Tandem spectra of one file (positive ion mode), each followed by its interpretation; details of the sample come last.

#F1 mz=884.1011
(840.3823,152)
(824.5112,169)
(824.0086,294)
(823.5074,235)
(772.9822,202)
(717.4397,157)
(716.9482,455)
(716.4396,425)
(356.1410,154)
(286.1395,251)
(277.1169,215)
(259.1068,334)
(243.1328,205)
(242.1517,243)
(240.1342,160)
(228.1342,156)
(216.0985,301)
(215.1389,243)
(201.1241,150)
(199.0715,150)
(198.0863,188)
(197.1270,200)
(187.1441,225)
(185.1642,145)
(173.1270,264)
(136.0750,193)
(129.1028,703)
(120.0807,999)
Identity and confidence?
Formula: undetermined. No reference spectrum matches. RT 17.7 min.

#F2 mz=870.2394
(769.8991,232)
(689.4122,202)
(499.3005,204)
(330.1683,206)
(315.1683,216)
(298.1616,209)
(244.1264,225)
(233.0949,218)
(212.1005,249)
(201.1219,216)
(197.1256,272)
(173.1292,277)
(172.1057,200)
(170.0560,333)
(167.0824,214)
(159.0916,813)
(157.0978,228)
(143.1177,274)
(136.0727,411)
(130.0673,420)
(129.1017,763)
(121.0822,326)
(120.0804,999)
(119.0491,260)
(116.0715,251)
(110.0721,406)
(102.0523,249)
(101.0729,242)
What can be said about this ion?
Low-mass fragments fit 116.0715 C5H10NO2+. Formula: undetermined. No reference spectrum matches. RT 17.7 min.

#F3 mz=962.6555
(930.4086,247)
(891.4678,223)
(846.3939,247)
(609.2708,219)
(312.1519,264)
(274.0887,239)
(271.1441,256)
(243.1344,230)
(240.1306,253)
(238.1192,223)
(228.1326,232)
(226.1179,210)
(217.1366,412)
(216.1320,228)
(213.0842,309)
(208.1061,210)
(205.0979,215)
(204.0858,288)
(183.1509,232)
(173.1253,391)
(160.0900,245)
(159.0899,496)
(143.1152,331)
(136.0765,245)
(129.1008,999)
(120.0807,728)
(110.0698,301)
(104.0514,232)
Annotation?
Low-mass fragments fit 136.0765 C8H10NO+. Possible markers: 136.0765 (tyrosine immonium). Formula: undetermined. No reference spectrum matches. RT 17.7 min.

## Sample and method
Instrument: maXis
Run type: blank
Method: aqueous extract, maXis
Study: Human dataset
Repository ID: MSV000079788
